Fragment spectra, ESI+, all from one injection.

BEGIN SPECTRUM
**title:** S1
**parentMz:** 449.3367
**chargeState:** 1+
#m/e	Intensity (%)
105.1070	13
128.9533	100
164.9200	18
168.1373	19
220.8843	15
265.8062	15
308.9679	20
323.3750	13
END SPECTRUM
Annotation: Ion formula probably C26H45N2O4+. This scan alone may not settle the call. Retention 14.0 min.

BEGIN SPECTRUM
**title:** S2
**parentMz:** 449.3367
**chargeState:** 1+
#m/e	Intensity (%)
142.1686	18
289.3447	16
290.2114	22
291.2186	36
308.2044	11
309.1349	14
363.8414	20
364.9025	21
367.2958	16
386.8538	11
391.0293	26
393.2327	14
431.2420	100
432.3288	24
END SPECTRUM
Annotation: Ion formula probably C26H45N2O4+. This scan alone may not settle the call. Much of the strong signal is not assigned to this ion. Retention 14.0 min.

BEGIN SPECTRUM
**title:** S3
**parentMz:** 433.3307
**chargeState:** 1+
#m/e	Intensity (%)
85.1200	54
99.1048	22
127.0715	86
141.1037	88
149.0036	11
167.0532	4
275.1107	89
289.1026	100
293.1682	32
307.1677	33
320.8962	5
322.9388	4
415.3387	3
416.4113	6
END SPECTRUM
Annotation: Ion formula probably C27H45O4+. This scan alone may not settle the call. Much of the strong signal is not assigned to this ion. Retention 14.2 min.

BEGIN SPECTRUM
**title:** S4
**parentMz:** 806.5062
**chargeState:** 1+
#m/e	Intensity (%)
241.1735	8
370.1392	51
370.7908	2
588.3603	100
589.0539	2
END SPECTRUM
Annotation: Ion formula probably C48H69N3NaO6+. This scan alone may not settle the call. Retention 14.2 min.

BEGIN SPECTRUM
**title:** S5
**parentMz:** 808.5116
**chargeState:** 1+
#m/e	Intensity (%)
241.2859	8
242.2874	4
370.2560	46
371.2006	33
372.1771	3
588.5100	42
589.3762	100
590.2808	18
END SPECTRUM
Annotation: Ion formula probably C48H69N3NaO6+. The selected precursor is its M+2 isotope peak. (p = 0.62). Retention 14.3 min.

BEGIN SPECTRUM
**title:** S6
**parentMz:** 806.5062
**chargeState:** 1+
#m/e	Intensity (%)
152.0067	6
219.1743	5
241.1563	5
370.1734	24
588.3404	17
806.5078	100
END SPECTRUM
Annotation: Tentatively CC(C)Cc1cc(Cn2c(=O)n(Cc3cc(CC(C)C)c(O)c(C(C)(C)C)c3)c(=O)n(Cc3cc(CC(C)C)c(O)c(C(C)(C)C)c3)c2=O)cc(C(C)(C)C)c1O or a related isomer (C48H69N3O6, [M+Na]+). (p = 0.51). Retention 14.4 min.
Candidates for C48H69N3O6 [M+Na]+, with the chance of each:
Irganox 3114, CC(C)(C)c1cc(Cn2c(=O)n(Cc3cc(C(C)(C)C)c(O)c(C(C)(C)C)c3)c(=O)n(Cc3cc(C(C)(C)C)c(O)c(C(C)(C)C)c3)c2=O)cc(C(C)(C)C)c1O (30%)
CC(C)Cc1cc(Cn2c(=O)n(Cc3cc(CC(C)C)c(O)c(C(C)(C)C)c3)c(=O)n(Cc3cc(CC(C)C)c(O)c(C(C)(C)C)c3)c2=O)cc(C(C)(C)C)c1O (3%)
none of these (67%)
Peak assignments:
152.0067 = C3H3N3NaO3+
219.1743 = C15H23O+
241.1563 = C15H22NaO+
370.1734 = C18H25N3NaO4+
588.3404 = C33H47N3NaO5+
806.5078 = C48H69N3NaO6+ precursor

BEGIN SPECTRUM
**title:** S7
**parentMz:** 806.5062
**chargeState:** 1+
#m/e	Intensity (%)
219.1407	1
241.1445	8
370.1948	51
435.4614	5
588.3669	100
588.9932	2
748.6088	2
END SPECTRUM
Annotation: Likely formula C48H69N3O6 ([M+Na]+, ion C48H69N3NaO6+). This scan alone may not settle the call. (p = 0.75). Retention 14.4 min.
Candidates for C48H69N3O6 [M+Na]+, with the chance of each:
Irganox 3114, CC(C)(C)c1cc(Cn2c(=O)n(Cc3cc(C(C)(C)C)c(O)c(C(C)(C)C)c3)c(=O)n(Cc3cc(C(C)(C)C)c(O)c(C(C)(C)C)c3)c2=O)cc(C(C)(C)C)c1O (30%)
none of these (70%)
Peak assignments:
370.1948 = C15H29N3NaO6+

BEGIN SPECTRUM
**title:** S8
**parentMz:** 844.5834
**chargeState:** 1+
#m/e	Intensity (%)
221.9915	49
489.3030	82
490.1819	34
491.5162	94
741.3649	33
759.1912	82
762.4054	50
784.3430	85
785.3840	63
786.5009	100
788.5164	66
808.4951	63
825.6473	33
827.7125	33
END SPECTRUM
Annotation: Ion formula probably C49H83NO8P+. This scan alone may not settle the call. Retention 14.4 min.

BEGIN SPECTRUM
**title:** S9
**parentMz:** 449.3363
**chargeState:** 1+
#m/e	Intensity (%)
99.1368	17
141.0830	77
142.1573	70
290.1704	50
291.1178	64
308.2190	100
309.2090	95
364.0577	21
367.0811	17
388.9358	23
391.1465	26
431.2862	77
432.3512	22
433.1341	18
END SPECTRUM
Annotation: Ion formula probably C26H45N2O4+. This scan alone may not settle the call. Much of the strong signal is not assigned to this ion. Retention 14.6 min.

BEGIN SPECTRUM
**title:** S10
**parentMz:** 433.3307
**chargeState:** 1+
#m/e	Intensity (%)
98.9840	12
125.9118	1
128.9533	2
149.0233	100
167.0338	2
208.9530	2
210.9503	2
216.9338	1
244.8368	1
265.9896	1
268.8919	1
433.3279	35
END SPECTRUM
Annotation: Likely formula C27H44O4 ([M+H]+, ion C27H45O4+). Class: Benzene and substituted derivatives. (p = 0.76). Retention 14.6 min.
Candidates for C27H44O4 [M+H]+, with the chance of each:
2-O-decyl 1-O-nonyl benzene-1,2-dicarboxylate, CCCCCCCCCCOC(=O)c1ccccc1C(=O)OCCCCCCCCC (10%)
none of these (90%)
Peak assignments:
149.0233 = C8H5O3+
433.3279 = C27H45O4+ precursor

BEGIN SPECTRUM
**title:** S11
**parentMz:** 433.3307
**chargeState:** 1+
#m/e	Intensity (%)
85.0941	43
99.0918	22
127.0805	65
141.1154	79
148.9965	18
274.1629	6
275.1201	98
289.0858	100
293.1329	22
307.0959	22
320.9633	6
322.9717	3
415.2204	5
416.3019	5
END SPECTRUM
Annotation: Ion formula probably C27H45O4+. This scan alone may not settle the call. Much of the strong signal is not assigned to this ion. Retention 14.6 min.

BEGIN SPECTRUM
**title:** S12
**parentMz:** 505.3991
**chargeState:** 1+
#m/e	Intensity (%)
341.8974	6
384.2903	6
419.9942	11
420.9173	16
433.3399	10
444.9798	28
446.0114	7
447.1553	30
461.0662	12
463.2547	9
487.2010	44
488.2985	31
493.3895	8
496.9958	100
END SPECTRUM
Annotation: Ion formula probably C30H53N2O4+. This scan alone may not settle the call. Retention 14.7 min.

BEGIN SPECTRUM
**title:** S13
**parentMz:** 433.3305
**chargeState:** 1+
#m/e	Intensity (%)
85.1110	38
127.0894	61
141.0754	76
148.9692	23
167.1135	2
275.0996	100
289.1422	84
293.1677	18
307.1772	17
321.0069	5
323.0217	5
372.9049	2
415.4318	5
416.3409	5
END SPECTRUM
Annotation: Ion formula probably C27H45O4+. This scan alone may not settle the call. Much of the strong signal is not assigned to this ion. Retention 14.8 min.

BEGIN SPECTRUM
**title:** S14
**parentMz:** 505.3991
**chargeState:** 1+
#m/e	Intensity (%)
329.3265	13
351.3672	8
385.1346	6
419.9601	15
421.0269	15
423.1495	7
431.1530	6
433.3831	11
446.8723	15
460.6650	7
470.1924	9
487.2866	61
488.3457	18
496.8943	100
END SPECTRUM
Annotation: Ion formula probably C30H53N2O4+. This scan alone may not settle the call. Retention 14.8 min.

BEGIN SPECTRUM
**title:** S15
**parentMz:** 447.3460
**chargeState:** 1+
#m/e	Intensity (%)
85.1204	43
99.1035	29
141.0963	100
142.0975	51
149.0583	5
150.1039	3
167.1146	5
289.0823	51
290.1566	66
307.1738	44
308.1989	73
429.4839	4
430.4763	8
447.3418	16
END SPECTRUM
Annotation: Ion formula probably C28H47O4+. This scan alone may not settle the call. Much of the strong signal is not assigned to this ion. Retention 14.9 min.

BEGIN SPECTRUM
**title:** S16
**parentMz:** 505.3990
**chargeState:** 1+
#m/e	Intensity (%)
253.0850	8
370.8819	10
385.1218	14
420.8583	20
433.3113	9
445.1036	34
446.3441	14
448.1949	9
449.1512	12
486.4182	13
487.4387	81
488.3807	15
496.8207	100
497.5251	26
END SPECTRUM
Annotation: Ion formula probably C30H53N2O4+. This scan alone may not settle the call. Retention 15.0 min.

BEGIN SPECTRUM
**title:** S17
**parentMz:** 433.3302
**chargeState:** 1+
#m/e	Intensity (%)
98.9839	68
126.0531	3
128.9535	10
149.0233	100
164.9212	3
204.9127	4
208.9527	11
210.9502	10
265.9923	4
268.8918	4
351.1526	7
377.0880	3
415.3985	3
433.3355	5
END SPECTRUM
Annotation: Ion formula probably C27H45O4+. (p = 0.58). Retention 15.1 min.
Candidates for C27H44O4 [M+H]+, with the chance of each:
2-O-decyl 1-O-nonyl benzene-1,2-dicarboxylate, CCCCCCCCCCOC(=O)c1ccccc1C(=O)OCCCCCCCCC (16%)
none of these (84%)
Peak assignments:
149.0233 = C8H5O3+
433.3355 = C27H45O4+ precursor

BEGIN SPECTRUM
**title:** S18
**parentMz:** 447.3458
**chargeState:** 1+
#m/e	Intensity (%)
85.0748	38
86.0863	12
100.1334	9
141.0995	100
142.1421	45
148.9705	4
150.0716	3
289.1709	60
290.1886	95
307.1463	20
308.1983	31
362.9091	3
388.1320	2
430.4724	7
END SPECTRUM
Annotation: Ion formula probably C28H47O4+. This scan alone may not settle the call. Much of the strong signal is not assigned to this ion. Retention 15.2 min.

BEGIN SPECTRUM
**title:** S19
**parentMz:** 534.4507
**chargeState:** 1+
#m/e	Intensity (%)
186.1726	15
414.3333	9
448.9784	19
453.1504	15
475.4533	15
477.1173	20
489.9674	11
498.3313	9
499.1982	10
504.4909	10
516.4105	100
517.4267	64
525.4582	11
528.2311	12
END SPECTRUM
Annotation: Ion formula probably C33H60NO4+. Much of the strong signal is not assigned to this ion. Retention 15.4 min.

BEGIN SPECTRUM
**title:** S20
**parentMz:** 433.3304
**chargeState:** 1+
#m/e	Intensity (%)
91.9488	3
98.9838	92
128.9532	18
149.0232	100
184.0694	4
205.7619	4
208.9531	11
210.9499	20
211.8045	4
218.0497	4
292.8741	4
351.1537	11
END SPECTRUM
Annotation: Ion formula probably C27H45O4+. Much of the strong signal is not assigned to this ion. Retention 15.4 min.

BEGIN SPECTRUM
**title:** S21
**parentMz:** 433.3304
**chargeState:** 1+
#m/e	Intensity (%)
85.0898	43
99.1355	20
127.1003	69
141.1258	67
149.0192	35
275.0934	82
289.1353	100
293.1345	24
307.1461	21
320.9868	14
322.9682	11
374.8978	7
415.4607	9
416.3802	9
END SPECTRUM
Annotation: Ion formula probably C27H45O4+. This scan alone may not settle the call. Much of the strong signal is not assigned to this ion. Retention 15.4 min.

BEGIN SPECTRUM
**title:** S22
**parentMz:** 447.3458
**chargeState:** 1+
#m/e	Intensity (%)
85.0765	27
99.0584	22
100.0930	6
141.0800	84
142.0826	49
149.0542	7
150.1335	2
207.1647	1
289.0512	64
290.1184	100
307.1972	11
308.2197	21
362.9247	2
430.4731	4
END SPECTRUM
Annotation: Ion formula probably C28H47O4+. This scan alone may not settle the call. Much of the strong signal is not assigned to this ion. Retention 15.4 min.

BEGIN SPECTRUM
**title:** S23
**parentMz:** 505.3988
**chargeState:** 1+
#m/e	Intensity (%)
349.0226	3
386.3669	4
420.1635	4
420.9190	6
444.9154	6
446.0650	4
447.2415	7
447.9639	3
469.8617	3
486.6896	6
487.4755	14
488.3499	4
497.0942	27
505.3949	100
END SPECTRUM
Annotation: Reads as siloxane background ion. This scan alone may not settle the call. (p = 0.93). Retention 15.4 min.

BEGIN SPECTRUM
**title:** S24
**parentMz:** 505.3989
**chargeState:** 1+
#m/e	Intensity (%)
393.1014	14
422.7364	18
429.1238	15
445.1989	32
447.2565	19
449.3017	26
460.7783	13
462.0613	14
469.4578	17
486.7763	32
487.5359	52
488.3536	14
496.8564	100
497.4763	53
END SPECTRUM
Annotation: Reads as siloxane background ion. This scan alone may not settle the call. (p = 0.93). Retention 15.7 min.

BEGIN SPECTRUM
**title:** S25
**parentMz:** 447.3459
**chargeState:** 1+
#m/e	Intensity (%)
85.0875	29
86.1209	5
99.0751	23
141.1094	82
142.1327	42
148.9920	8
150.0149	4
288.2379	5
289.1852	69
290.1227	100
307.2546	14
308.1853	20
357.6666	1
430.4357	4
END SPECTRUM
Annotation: Ion formula probably C28H47O4+. Much of the strong signal is not assigned to this ion. Retention 15.8 min.

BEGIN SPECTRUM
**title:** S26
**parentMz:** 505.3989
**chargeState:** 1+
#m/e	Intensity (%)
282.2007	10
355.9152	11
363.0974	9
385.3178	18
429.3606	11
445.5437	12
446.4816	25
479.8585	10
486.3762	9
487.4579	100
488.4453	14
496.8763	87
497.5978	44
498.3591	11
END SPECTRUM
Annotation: Reads as siloxane background ion. This scan alone may not settle the call. (p = 0.93). Retention 15.8 min.

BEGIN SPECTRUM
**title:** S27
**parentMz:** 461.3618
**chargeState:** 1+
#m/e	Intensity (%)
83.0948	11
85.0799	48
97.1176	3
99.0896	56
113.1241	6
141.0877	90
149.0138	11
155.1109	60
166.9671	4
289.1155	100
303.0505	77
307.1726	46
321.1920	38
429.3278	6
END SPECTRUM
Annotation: Ion formula C29H49O4+; adduct and structure open. This scan alone may not settle the call. Much of the strong signal is not assigned to this ion. Retention 16.1 min.

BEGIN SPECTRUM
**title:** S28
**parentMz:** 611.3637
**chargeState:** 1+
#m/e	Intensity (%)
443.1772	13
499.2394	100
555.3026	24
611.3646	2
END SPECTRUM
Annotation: Ion formula probably C40H52O3P+. Class: Benzene and substituted derivatives. (p = 0.66). Retention 16.4 min.
Candidates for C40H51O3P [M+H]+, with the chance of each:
CC(C)(C)c1ccc(OP(Oc2ccc(-c3ccccc3)cc2)Oc2ccc(C(C)(C)C)cc2C(C)(C)C)c(C(C)(C)C)c1 (in silico) (10%)
none of these (90%)
Peak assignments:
443.1772 = C28H28O3P+
499.2394 = C32H36O3P+
555.3026 = C36H44O3P+ (C4H8 lost)
611.3646 = C40H52O3P+ precursor

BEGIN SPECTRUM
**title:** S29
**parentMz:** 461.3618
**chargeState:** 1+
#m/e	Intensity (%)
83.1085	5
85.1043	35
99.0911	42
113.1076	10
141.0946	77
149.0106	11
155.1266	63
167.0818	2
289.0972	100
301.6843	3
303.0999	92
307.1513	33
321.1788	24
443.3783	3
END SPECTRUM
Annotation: Ion formula C29H49O4+; adduct and structure open. This scan alone may not settle the call. Much of the strong signal is not assigned to this ion. Retention 16.6 min.

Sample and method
Organism: Homo sapiens
Study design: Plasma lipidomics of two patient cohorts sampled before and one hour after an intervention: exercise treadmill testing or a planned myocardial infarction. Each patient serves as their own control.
Extract: modified Folch chloroform/methanol
Method: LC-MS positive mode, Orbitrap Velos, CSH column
Material: plasma
Project: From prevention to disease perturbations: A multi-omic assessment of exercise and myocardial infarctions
